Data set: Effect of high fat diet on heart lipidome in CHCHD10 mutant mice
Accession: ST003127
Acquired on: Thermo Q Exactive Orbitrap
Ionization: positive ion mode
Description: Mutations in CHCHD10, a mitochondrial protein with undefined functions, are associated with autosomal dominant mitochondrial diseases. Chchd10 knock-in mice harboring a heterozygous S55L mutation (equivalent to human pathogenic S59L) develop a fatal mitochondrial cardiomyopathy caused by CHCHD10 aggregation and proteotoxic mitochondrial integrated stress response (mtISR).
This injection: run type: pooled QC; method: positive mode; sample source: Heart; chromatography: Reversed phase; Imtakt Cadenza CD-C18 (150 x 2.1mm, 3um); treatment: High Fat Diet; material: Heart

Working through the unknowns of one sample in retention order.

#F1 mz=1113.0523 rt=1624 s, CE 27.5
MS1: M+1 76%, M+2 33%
MZ: 57.0702, y: 0.348, annotation: C4H9+
MZ: 81.0700, y: 0.658, annotation: C6H9+
MZ: 83.0857, y: 0.490, annotation: C6H11+
MZ: 85.1014, y: 0.328, annotation: C6H13+
MZ: 95.0857, y: 1.000, annotation: C7H11+
MZ: 97.1010, y: 0.319, annotation: C7H13+
MZ: 123.1168, y: 0.302, annotation: C9H15+
MZ: 240.0693, y: 0.351
MZ: 346.9807, y: 0.330
MZ: 497.3131, y: 0.315
MZ: 575.5010, y: 0.318
MZ: 603.5368, y: 0.348
MZ: 638.7031, y: 0.330
MZ: 815.7802, y: 0.446
Assignment: Likely formula C72H134O6 ([M+NH4]+, ion C72H138NO6+). Confidence 0.78.

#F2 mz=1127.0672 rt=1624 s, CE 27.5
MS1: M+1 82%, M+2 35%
MZ: 57.0702, y: 0.109, annotation: C4H9+
MZ: 67.0542, y: 0.149, annotation: C5H7+
MZ: 69.0698, y: 0.213, annotation: C5H9+
MZ: 81.0699, y: 0.438, annotation: C6H9+
MZ: 83.0854, y: 0.234, annotation: C6H11+
MZ: 95.0854, y: 0.240, annotation: C7H11+
MZ: 97.1011, y: 0.400, annotation: C7H13+
MZ: 109.1009, y: 0.242, annotation: C8H13+
MZ: 111.1171, y: 0.132, annotation: C8H15+
MZ: 121.1012, y: 0.199, annotation: C9H13+
MZ: 135.1162, y: 0.221, annotation: C10H15+
MZ: 265.2530, y: 0.225, annotation: C18H33O+
MZ: 603.5312, y: 1.000
MZ: 827.7843, y: 0.880, annotation: C55H103O4+
Assignment: Composition C73H140NO6+; not identified further. Confidence 0.99.

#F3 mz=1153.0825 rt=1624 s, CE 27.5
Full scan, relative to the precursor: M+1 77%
MZ: 57.0702, y: 0.386, annotation: C4H9+
MZ: 67.0545, y: 0.296, annotation: C5H7+
MZ: 69.0701, y: 0.505, annotation: C5H9+
MZ: 81.0702, y: 1.000, annotation: C6H9+
MZ: 83.0851, y: 0.552, annotation: C6H11+
MZ: 95.0856, y: 0.680, annotation: C7H11+
MZ: 97.1009, y: 0.500, annotation: C7H13+
MZ: 109.1012, y: 0.480, annotation: C8H13+
MZ: 111.1165, y: 0.387, annotation: C8H15+
MZ: 590.2336, y: 0.336
MZ: 629.5502, y: 0.413
MZ: 853.7975, y: 0.515, annotation: C57H105O4+
MZ: 1070.5916, y: 0.374
MZ: 1151.4092, y: 0.365
Assignment: Best ion formula, uncertain: C75H142NO6+.

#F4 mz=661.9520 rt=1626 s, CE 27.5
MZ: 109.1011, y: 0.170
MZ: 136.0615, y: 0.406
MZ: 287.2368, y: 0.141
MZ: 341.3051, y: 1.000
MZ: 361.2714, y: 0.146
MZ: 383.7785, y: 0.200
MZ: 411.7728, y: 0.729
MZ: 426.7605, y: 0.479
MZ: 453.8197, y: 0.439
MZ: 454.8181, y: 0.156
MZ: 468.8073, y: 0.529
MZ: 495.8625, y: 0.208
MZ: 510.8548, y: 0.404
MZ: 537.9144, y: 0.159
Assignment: By mass alone: 136.0615 C5H6N5+, 109.1011 C8H13+. Commonly read as 136.0615 (protonated adenine), though other structures fit. No confident formula. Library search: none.

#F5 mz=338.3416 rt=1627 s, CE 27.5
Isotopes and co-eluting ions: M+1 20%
MZ: 57.0702, y: 0.556, annotation: C4H9+
MZ: 71.0855, y: 0.365, annotation: C5H11+
MZ: 81.0698, y: 0.480, annotation: C6H9+
MZ: 83.0856, y: 0.815, annotation: C6H11+
MZ: 95.0855, y: 0.547, annotation: C7H11+
MZ: 97.0651, y: 0.366, annotation: C6H9O+
MZ: 97.1012, y: 0.743, annotation: C7H13+
MZ: 107.9666, y: 0.663
MZ: 109.1013, y: 0.367, annotation: C8H13+
MZ: 111.1170, y: 0.364, annotation: C8H15+
MZ: 149.1326, y: 0.386, annotation: C11H17+
MZ: 303.3047, y: 0.441, annotation: C22H39+ loss of H2O + NH3
MZ: 321.3134, y: 0.428
MZ: 338.3408, y: 1.000, annotation: C22H44NO+ (precursor)
Assignment: Probably FA 22:1 amide, C22H43NO, as [M+H]+. Confidence 0.81.

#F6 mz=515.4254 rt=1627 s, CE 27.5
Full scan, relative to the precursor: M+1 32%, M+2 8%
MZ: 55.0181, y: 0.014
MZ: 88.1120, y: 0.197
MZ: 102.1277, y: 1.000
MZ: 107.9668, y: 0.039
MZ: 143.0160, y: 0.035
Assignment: By mass alone: 102.1277 C6H16N+, 88.1120 C5H14N+. Formula candidates: C29H59N2O3S+ (100% of fragment height). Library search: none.

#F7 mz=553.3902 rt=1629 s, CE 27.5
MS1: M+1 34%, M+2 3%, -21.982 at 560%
MZ: 67.9222, y: 0.046
MZ: 88.1120, y: 0.092
MZ: 102.1276, y: 0.080
MZ: 114.1167, y: 0.048
MZ: 177.1115, y: 0.066
MZ: 313.1807, y: 1.000, annotation: C15H30NaO3S+
MZ: 516.8747, y: 0.051
MZ: 553.3948, y: 0.268, annotation: C30H58NaO5S+ (precursor)
Assignment: [M+Na]+ of C30H58O5S; probably CCCCCCCCCCCCOC(=O)CCSCCC(=O)OCCCCCCC(O)CCCCC or a near isomer. Another ion of the same compound would help confirm this. Confidence 0.81.

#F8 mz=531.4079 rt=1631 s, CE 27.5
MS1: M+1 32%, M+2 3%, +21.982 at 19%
MZ: 57.0703, y: 0.243, annotation: C4H9+
MZ: 69.0700, y: 0.049, annotation: C5H9+
MZ: 71.0856, y: 0.260, annotation: C5H11+
MZ: 73.0285, y: 0.196, annotation: C3H5O2+
MZ: 77.0056, y: 0.031
MZ: 83.0857, y: 0.059, annotation: C6H11+
MZ: 85.1012, y: 0.192, annotation: C6H13+
MZ: 97.1011, y: 0.089, annotation: C7H13+
MZ: 99.1168, y: 0.037
MZ: 102.1278, y: 0.072
MZ: 105.0004, y: 1.000, annotation: C3H5O2S+
MZ: 111.1168, y: 0.054, annotation: C8H15+
MZ: 123.0109, y: 0.078, annotation: C3H7O3S+
MZ: 345.2082, y: 0.041, annotation: C18H33O4S+
Assignment: [M+H]+ of C30H58O5S; probably CCCCCCCCCCCCOC(=O)CCSCCC(=O)OCCCCCCC(O)CCCCC or a near isomer. Confidence 0.86.
Structure candidates for C30H58O5S [M+H]+, most likely first: Didodecyl 3,3'-sulphinylbispropionate, CCCCCCCCCCCCOC(=O)CC[S+]([O-])CCC(=O)OCCCCCCCCCCCC: 0.30; CCCCCCCCCCCCOC(=O)CCSCCC(=O)OCCCCCCC(O)CCCCC: 0.05; CCCCCCCCCCCCOC(=O)CCSCC(O)C(=O)OCCCCCCCCCCCC: 0.04; CC(C)CCCCCCCCCOC(=O)CC[S+]([O-])CCC(=O)OCCCCCCCCCC(C)C (in silico): 0.03; CCCCCCCCCCCCOC(=O)CCSCCC(=O)OCCCCCCCCCCCCO (in silico): 0.03; none of these: 0.55

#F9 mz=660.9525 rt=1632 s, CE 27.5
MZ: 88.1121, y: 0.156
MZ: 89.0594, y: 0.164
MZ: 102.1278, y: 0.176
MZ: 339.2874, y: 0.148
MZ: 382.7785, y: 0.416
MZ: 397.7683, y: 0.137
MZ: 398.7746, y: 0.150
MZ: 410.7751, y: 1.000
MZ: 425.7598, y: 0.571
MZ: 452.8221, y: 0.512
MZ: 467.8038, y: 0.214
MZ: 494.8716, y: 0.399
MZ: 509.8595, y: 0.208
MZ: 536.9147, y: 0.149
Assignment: Likely inorganic or metal-containing ion. Confidence 0.80.

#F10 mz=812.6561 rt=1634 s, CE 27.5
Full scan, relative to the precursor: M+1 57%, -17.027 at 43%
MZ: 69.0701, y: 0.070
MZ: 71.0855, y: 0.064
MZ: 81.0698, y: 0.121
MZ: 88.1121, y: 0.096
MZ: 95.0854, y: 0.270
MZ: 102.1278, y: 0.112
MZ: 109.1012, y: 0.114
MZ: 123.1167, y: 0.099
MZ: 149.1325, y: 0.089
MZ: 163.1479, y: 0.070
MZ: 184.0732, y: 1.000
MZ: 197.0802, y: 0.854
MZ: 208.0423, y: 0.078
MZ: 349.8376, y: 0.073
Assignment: By mass alone: 163.1479 C12H19+, 149.1325 C11H17+, 123.1167 C9H15+, 109.1012 C8H13+, 102.1278 C6H16N+, 95.0854 C7H11+, 88.1121 C5H14N+, 81.0698 C6H9+, 71.0855 C5H11+, 69.0701 C5H9+. No confident formula. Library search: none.

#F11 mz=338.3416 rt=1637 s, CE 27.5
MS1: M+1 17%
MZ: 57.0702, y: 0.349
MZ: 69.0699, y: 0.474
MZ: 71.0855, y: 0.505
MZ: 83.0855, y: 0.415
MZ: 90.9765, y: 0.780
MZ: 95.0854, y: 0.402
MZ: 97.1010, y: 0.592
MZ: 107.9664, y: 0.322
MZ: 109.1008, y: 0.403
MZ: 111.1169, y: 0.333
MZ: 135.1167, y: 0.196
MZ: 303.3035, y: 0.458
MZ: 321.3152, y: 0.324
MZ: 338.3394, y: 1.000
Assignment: Precursor loses NH3 to 321.3152. By mass alone: 135.1167 C10H15+, 111.1169 C8H15+, 109.1008 C8H13+, 97.1010 C7H13+, 95.0854 C7H11+, 83.0855 C6H11+, 71.0855 C5H11+, 69.0699 C5H9+, 57.0702 C4H9+. No confident formula. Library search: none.

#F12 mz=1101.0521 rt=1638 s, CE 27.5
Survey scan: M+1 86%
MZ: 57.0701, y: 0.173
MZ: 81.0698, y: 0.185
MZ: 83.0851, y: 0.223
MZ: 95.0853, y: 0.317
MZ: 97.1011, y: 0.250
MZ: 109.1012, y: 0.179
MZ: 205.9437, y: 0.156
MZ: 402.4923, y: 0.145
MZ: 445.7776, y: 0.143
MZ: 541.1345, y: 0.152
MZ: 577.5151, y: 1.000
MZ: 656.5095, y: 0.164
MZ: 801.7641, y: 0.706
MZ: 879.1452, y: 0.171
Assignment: Best ion formula, uncertain: C71H138NO6+.

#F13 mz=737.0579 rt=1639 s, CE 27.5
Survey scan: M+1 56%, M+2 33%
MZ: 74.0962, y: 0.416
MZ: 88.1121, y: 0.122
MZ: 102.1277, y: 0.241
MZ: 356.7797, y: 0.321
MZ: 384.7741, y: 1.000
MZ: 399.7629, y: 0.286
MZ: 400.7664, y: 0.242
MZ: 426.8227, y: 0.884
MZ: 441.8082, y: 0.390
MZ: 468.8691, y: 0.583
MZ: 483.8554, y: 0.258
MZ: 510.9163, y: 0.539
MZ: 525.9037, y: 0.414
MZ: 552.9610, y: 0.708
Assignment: By mass alone: 102.1277 C6H16N+, 88.1121 C5H14N+, 74.0962 C4H12N+. No confident formula. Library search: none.

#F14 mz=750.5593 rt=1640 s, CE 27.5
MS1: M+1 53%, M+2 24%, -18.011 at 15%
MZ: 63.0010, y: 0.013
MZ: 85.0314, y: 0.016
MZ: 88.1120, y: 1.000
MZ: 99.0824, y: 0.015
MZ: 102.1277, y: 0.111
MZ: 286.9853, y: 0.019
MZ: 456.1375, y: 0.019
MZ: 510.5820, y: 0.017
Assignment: By mass alone: 102.1277 C6H16N+, 88.1120 C5H14N+. No confident formula. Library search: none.

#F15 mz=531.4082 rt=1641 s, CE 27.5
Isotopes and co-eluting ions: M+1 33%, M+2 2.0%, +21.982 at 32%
MZ: 57.0703, y: 0.259, annotation: C4H9+
MZ: 69.0700, y: 0.052, annotation: C5H9+
MZ: 71.0856, y: 0.240, annotation: C5H11+
MZ: 73.0284, y: 0.205, annotation: C3H5O2+
MZ: 77.0056, y: 0.018
MZ: 83.0855, y: 0.050, annotation: C6H11+
MZ: 85.1012, y: 0.175, annotation: C6H13+
MZ: 97.1014, y: 0.061, annotation: C7H13+
MZ: 99.1166, y: 0.050, annotation: C7H15+
MZ: 102.1278, y: 0.061
MZ: 105.0005, y: 1.000, annotation: C3H5O2S+
MZ: 111.1167, y: 0.049, annotation: C8H15+
MZ: 123.0109, y: 0.127, annotation: C3H7O3S+
MZ: 345.2092, y: 0.020
Assignment: [M+H]+ of C30H58O5S; probably CCCCCCCCCCCCOC(=O)CCSCCC(=O)OCCCCCCC(O)CCCCC or a near isomer. Confidence 0.86.
Structure candidates for C30H58O5S [M+H]+, most likely first: Didodecyl 3,3'-sulphinylbispropionate, CCCCCCCCCCCCOC(=O)CC[S+]([O-])CCC(=O)OCCCCCCCCCCCC: 0.30; CCCCCCCCCCCCOC(=O)CCSCCC(=O)OCCCCCCC(O)CCCCC: 0.05; CCCCCCCCCCCCOC(=O)CCSCC(O)C(=O)OCCCCCCCCCCCC: 0.04; CC(C)CCCCCCCCCOC(=O)CC[S+]([O-])CCC(=O)OCCCCCCCCCC(C)C (in silico): 0.03; CCCCCCCCCCCCOC(=O)CCSCCC(=O)OCCCCCCCCCCCCO (in silico): 0.03; none of these: 0.55

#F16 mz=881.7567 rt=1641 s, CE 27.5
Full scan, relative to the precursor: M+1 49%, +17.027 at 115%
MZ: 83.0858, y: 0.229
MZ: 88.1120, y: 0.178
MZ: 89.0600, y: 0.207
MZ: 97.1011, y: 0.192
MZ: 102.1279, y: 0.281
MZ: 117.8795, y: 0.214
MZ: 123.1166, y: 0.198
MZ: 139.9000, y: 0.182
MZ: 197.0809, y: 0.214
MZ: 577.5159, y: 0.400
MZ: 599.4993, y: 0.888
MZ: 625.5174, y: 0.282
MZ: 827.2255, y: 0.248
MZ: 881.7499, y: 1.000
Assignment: By mass alone: 123.1166 C9H15+, 102.1279 C6H16N+, 97.1011 C7H13+, 89.0600 C4H9O2+, 88.1120 C5H14N+, 83.0858 C6H11+. Commonly read as 89.0600 (polyethylene glycol unit), though other structures fit. No confident formula. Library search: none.

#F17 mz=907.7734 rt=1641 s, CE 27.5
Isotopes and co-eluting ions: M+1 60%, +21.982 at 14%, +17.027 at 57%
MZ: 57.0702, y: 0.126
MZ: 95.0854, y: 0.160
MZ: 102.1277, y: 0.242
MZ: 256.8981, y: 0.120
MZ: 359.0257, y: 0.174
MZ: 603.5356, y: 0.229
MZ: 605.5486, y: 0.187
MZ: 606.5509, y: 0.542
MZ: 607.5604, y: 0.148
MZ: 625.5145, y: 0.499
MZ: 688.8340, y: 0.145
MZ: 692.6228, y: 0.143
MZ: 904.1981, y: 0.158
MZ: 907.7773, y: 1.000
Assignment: By mass alone: 102.1277 C6H16N+, 95.0854 C7H11+, 57.0702 C4H9+. No confident formula. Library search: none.

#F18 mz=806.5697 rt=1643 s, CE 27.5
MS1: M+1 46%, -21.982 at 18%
MZ: 86.0964, y: 0.047, annotation: C5H12N+
MZ: 184.0731, y: 1.000
Assignment: Likely formula C46H80NO8P ([M+H]+, ion C46H81NO8P+). Class: Glycerophospholipids. Confidence 0.88.

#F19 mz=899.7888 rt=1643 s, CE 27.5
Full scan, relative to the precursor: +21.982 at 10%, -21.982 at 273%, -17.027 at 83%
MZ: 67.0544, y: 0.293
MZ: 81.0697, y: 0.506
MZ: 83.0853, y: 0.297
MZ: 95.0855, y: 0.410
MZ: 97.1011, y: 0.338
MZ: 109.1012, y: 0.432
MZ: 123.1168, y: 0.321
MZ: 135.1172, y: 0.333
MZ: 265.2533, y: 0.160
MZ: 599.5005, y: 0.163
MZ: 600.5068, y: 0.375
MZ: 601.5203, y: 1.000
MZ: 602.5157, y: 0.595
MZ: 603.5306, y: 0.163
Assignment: Composition C57H104NO6+; not identified further. What was isolated is the M+1 isotope of that ion. Confidence 0.98.

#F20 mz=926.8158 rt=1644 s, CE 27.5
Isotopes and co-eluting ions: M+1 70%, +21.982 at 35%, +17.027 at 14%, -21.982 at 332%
MZ: 57.0702, y: 0.296, annotation: C4H9+
MZ: 67.0545, y: 0.260, annotation: C5H7+
MZ: 69.0698, y: 0.300, annotation: C5H9+
MZ: 81.0699, y: 0.734, annotation: C6H9+
MZ: 83.0856, y: 0.300, annotation: C6H11+
MZ: 95.0855, y: 1.000, annotation: C7H11+
MZ: 97.1010, y: 0.338, annotation: C7H13+
MZ: 109.1011, y: 0.221, annotation: C8H13+
MZ: 121.1010, y: 0.188, annotation: C9H13+
MZ: 123.1172, y: 0.191, annotation: C9H15+
MZ: 135.1171, y: 0.195, annotation: C10H15+
MZ: 226.9505, y: 0.186
MZ: 622.4506, y: 0.208
MZ: 627.5335, y: 0.277, annotation: C41H71O4+
Assignment: Best ion formula, uncertain: C59H108NO6+.

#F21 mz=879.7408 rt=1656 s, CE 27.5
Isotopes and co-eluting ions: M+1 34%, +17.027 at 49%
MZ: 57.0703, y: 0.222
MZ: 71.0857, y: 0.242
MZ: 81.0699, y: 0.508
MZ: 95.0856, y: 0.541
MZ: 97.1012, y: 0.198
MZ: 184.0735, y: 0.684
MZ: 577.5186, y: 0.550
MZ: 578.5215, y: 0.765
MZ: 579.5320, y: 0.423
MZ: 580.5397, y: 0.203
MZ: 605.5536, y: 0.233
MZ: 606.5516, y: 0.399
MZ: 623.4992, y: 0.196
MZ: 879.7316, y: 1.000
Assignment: By mass alone: 97.1012 C7H13+, 95.0856 C7H11+, 81.0699 C6H9+, 71.0857 C5H11+, 57.0703 C4H9+. No confident formula. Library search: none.

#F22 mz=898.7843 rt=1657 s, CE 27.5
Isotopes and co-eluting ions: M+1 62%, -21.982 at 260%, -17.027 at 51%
MZ: 67.0545, y: 0.281, annotation: C5H7+
MZ: 69.0702, y: 0.106, annotation: C5H9+
MZ: 81.0699, y: 0.537, annotation: C6H9+
MZ: 83.0855, y: 0.232, annotation: C6H11+
MZ: 95.0854, y: 0.556, annotation: C7H11+
MZ: 97.1014, y: 0.201, annotation: C7H13+
MZ: 109.1012, y: 0.213, annotation: C8H13+
MZ: 121.1011, y: 0.203, annotation: C9H13+
MZ: 123.1167, y: 0.114, annotation: C9H15+
MZ: 135.1165, y: 0.101, annotation: C10H15+
MZ: 184.0729, y: 0.123
MZ: 263.2369, y: 0.211, annotation: C18H31O+
MZ: 599.5010, y: 0.569, annotation: C39H67O4+
MZ: 601.5178, y: 1.000, annotation: C39H69O4+
Assignment: Best ion formula, uncertain: C57H104NO6+.

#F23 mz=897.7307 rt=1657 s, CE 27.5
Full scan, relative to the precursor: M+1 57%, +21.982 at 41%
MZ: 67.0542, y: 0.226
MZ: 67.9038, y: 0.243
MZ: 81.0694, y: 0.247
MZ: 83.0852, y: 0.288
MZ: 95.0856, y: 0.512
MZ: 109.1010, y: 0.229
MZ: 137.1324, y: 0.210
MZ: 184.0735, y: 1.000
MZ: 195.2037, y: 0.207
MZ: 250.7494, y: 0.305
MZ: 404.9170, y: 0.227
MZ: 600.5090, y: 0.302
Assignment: By mass alone: 137.1324 C10H17+, 109.1010 C8H13+, 95.0856 C7H11+, 83.0852 C6H11+, 81.0694 C6H9+, 67.0542 C5H7+. No confident formula. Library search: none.

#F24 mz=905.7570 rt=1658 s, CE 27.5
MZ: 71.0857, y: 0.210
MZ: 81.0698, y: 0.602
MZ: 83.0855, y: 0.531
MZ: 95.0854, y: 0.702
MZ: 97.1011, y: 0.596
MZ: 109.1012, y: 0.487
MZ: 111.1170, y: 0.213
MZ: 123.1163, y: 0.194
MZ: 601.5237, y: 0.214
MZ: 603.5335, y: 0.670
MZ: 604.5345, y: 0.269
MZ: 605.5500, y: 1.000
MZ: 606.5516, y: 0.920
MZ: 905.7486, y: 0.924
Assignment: By mass alone: 123.1163 C9H15+, 111.1170 C8H15+, 109.1012 C8H13+, 97.1011 C7H13+, 95.0854 C7H11+, 83.0855 C6H11+, 81.0698 C6H9+, 71.0857 C5H11+. No confident formula. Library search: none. The spectrum may be mixed.

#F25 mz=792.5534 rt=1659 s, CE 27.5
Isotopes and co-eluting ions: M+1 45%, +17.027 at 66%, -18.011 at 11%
MZ: 57.0703, y: 0.054, annotation: C4H9+
MZ: 81.0700, y: 0.047, annotation: C6H9+
MZ: 93.0700, y: 0.073, annotation: C7H9+
MZ: 95.0856, y: 0.122, annotation: C7H11+
MZ: 105.0699, y: 0.046, annotation: C8H9+
MZ: 109.1012, y: 0.038
MZ: 131.0852, y: 0.049, annotation: C10H11+
MZ: 145.1010, y: 0.063, annotation: C11H13+
MZ: 184.0732, y: 1.000
MZ: 185.0762, y: 0.041
MZ: 341.3033, y: 0.039
MZ: 412.3041, y: 0.036
MZ: 550.2452, y: 0.039
MZ: 651.5360, y: 0.443, annotation: C43H71O4+
Assignment: Best ion formula, uncertain: C45H79NO8P+. Confidence 0.85.

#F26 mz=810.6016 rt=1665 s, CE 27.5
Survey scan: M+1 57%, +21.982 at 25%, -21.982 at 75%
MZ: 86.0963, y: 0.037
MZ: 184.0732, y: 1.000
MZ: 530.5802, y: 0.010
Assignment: Likely formula C46H84NO8P ([M+H]+, ion C46H85NO8P+). Confidence 0.81.

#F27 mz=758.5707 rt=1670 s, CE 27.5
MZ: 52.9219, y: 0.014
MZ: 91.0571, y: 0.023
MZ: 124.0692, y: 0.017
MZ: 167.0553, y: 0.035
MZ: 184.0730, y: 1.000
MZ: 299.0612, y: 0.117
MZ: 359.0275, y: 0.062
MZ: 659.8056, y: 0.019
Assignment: Likely formula C42H80NO8P ([M+H]+, ion C42H81NO8P+). Confidence 0.89. The spectrum may be mixed.

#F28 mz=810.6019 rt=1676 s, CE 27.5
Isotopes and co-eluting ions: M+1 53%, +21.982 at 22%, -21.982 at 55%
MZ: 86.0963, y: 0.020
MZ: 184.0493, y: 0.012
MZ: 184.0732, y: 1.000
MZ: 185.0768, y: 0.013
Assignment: Likely formula C46H84NO8P ([M+H]+, ion C46H85NO8P+). Confidence 0.82.
